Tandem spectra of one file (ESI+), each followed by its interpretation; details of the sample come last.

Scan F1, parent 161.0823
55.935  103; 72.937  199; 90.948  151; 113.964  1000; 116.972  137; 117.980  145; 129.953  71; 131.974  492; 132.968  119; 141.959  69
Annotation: Reads as inorganic or metal-containing ion. Confidence 0.80. RT = 0.0 min

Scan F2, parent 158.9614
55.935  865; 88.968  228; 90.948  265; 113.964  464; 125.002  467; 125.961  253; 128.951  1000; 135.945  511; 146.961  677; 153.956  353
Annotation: Reads as inorganic or metal-containing ion. Confidence 0.80. RT = 0.1 min

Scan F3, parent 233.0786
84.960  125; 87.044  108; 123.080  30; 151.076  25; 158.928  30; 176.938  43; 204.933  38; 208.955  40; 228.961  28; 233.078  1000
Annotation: Reads as inorganic or metal-containing ion. This scan alone may not settle the call. Confidence 0.78. RT = 0.1 min

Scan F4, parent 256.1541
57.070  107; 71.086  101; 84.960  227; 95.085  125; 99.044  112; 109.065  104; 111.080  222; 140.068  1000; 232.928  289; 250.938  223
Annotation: Composition C13H22NO4+; not identified further. Another ion of the same compound would help confirm this. Much of the strong signal is not assigned to this ion. RT = 0.1 min

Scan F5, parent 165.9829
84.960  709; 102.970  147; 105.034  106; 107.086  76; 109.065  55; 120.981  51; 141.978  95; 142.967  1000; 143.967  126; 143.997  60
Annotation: Reads as inorganic or metal-containing ion. This scan alone may not settle the call. Confidence 0.78. RT = 0.1 min

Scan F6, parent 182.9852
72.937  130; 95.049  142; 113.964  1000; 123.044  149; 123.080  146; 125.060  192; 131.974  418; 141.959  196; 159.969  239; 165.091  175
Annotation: Reads as iron adduct ion (FeC5H7N2O2+). This scan alone may not settle the call. Confidence 0.92. RT = 0.1 min

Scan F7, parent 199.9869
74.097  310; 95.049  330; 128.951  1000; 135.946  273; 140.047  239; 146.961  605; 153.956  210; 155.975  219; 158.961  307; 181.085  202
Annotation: Reads as iron adduct ion (FeC5H8N2O3+). Confidence 0.95. RT = 0.1 min

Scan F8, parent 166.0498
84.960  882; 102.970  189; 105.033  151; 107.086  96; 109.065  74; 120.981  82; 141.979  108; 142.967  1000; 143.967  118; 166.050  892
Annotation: Best ion formula, uncertain: C8H8NO3+. This scan alone may not settle the call. Much of the strong signal is not assigned to this ion. RT = 0.1 min

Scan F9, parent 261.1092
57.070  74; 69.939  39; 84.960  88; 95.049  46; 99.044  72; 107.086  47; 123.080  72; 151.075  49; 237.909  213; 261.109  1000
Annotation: Composition C13H18NaO4+; not identified further. Another ion of the same compound would help confirm this. RT = 0.1 min

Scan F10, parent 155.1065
67.055  845 <C5H7+ loss of C4H8O2>; 72.937  615; 81.070  440 <C6H9+ loss of C3H6O2>; 95.049  413 <C6H7O+ loss of C3H8O>; 95.085  972 <C7H11+ loss of C2H4O2>; 109.065  375 <C7H9O+ loss of C2H6O>; 109.101  919 <C8H13+ loss of CH2O2>; 113.964  1000; 131.974  483; 155.107  287 <C9H15O2+ precursor>
Annotation: Composition C9H15O2+; not identified further. Confidence 1.00. RT = 0.1 min.
Chance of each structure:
  5-pentyl-3H-furan-2-one, CCCCCC1=CCC(=O)O1 as [M+H]+: 5%
  4-oxononanoic acid, CCCCCC(=O)CCC(=O)O as [M+H-H2O]+: 5%
  other: 90%

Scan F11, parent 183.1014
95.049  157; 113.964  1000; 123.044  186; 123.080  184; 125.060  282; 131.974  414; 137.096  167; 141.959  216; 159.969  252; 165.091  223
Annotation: Likely formula C10H14O3 ([M+H]+, ion C10H15O3+). Much of the strong signal is not assigned to this ion. RT = 0.1 min

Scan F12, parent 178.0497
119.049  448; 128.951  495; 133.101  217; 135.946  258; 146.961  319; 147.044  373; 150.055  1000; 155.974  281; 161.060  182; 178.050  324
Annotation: Best ion formula, uncertain: C9H8NO3+. RT = 0.1 min

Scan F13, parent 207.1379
105.034  186 <C7H5O+>; 107.086  250 <C8H11+>; 147.081  108 <C10H11O+ loss of C3H8O>; 149.060  476 <C9H9O2+ loss of C4H10>; 149.096  1000 <C10H13O+ loss of C3H6O>; 161.096  97 <C11H13O+ loss of C2H6O>; 184.970  256; 189.127  138 <C13H17O+ loss of H2O>; 190.108  260; 207.138  696 <C13H19O2+ precursor>
Annotation: Likely formula C13H18O2 ([M+H]+, ion C13H19O2+). Confidence 0.86. RT = 0.2 min

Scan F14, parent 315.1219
105.033  163 <C7H5O+ benzoyl>; 106.037  12; 149.060  1000 <C9H9O2+ (*CCOC(=O)c1ccccc1)>; 150.063  103
Annotation: Likely Diethylene glycol dibenzoate, O=C(OCCOCCOC(=O)c1ccccc1)c1ccccc1 (C18H18O5, [M+H]+). Confidence 0.84. RT = 0.2 min.
Chance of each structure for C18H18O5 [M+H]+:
  Diethylene glycol dibenzoate, O=C(OCCOCCOC(=O)c1ccccc1)c1ccccc1: 84%
  other: 16%

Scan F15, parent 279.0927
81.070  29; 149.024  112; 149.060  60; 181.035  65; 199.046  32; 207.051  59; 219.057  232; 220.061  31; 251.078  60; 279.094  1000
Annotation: Composition C18H16OP+; not identified further. This scan alone may not settle the call. RT = 0.2 min

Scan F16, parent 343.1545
90.977  853; 105.033  624 <C7H5O+>; 163.075  1000 <C10H11O2+>; 164.078  94; 205.958  33; 206.955  81; 220.980  73; 258.963  31; 292.937  33; 310.934  58
Annotation: [M+H]+ of C20H22O5; a weak lead is Di(propylene glycol) dibenzoate, CC(COCC(C)OC(=O)c1ccccc1)OC(=O)c1ccccc1 or something close to it. Confidence 0.53. RT = 0.2 min.
Chance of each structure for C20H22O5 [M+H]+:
  Di(propylene glycol) dibenzoate, CC(COCC(C)OC(=O)c1ccccc1)OC(=O)c1ccccc1: 39%
  2-(2-benzoyloxypropoxy)propyl benzoate, CC(COC(=O)c1ccccc1)OCC(C)OC(=O)c1ccccc1: 14%
  3-(3-benzoyloxypropoxy)propyl benzoate, O=C(OCCCOCCCOC(=O)c1ccccc1)c1ccccc1: 9%
  other: 38%

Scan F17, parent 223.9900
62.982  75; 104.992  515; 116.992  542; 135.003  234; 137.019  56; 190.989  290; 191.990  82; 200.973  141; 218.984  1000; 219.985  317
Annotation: Reads as inorganic or metal-containing ion. This scan alone may not settle the call. Confidence 0.74. RT = 0.2 min

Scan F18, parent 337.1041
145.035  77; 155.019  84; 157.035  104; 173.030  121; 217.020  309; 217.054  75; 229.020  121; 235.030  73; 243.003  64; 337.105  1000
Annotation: Best ion formula, uncertain: C18H18NaO5+. This scan alone may not settle the call. RT = 0.2 min

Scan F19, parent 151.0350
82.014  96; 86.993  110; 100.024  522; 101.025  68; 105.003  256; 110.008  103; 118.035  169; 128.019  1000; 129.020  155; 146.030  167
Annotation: Reads as magnesium adduct ion (MgC5H7N2O2+). Confidence 0.79. RT = 0.3 min

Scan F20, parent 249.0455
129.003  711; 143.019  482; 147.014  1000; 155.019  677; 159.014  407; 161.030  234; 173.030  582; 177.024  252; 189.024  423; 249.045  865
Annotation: Precursor loses C2H4O2 to 189.024. Formula candidates: C6H9N4O7+ 0.25. RT = 0.3 min

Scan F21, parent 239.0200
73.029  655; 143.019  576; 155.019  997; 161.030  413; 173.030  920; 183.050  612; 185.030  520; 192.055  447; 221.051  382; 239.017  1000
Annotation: Reads as calcium adduct ion (CaC13H11S+). Confidence 0.69. RT = 0.3 min

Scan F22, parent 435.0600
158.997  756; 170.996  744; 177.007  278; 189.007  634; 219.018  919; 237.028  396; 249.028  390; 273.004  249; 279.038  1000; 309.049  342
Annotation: Reads as metal adduct ion. Confidence 0.52. RT = 0.3 min

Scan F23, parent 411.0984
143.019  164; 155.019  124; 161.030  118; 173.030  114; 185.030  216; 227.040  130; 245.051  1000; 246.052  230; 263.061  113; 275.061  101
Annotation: Formula candidates: C12H19N4O12+ 0.25; C19H20N2NaO5S+ 0.09. RT = 0.3 min

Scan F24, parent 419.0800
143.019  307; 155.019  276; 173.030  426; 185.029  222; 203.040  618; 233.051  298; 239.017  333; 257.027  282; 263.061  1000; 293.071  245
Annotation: Precursor loses C6H10O5 to 257.027, C6H12O6 to 239.017. RT = 0.3 min

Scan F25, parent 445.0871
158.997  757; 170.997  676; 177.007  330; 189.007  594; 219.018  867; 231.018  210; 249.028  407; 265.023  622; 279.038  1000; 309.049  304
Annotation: Precursor loses C6H12O6 to 265.023. RT = 0.3 min

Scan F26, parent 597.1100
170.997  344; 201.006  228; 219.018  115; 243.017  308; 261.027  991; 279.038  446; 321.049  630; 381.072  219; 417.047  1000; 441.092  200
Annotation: Precursor loses C6H12O6 to 417.047. RT = 0.3 min

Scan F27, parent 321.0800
85.028  117 <C4H5O2+>; 158.997  178; 163.028  116; 201.007  193; 201.025  232 <C4H9O9+>; 213.024  120 <C5H9O9+>; 219.035  381 <C4H11O10+>; 289.052  370 <C9H14NaO9+ loss of CH4O>; 289.089  116; 321.078  1000 <C10H18NaO10+ precursor>
Annotation: Likely formula C10H18O10 ([M+Na]+, ion C10H18NaO10+). This scan alone may not settle the call. Confidence 0.71. RT = 0.3 min

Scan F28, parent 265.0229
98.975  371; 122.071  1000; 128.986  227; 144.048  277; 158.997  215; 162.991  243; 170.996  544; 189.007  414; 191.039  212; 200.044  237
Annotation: Reads as calcium adduct ion (CaC7H13O8+). This scan alone may not settle the call. Confidence 0.95. RT = 0.3 min

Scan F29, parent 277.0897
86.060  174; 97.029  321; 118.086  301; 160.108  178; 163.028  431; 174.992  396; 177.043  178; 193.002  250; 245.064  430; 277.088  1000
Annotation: Reads as calcium adduct ion (CaC9H21N2O3S+). Confidence 0.61. RT = 0.3 min

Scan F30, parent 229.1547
58.066  14 <C3H8N+>; 60.081  32 <C3H10N+>; 70.065  76 <C4H8N+>; 124.076  14 <C7H10NO+>; 142.086  151 <C7H12NO2+ loss of C4H9NO>; 160.097  13 <C7H14NO3+ loss of C4H7N>; 168.075  15; 170.081  14 <C8H12NO3+ loss of C3H9N>; 212.128  18 <C11H18NO3+ loss of NH3>; 229.155  1000 <C11H21N2O3+ precursor>
Annotation: Tentatively Tmap, CC(C(=O)N1CCCC1C(=O)[O-])[N+](C)(C)C (C11H21N2O3, [M]+). Class: Carboxylic acids and derivatives. Confidence 0.67. RT = 0.3 min.
Chance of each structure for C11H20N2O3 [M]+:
  Tmap, CC(C(=O)N1CCCC1C(=O)[O-])[N+](C)(C)C: 67%
  other: 33%

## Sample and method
Sample origin: Homo sapiens
MS platform: Q Exactive
Run details: extract: ethanol-water (9:1); time: day 4; material: oral cavity swab; method: C18 reverse phase, positive ESI, Q Exactive
Repository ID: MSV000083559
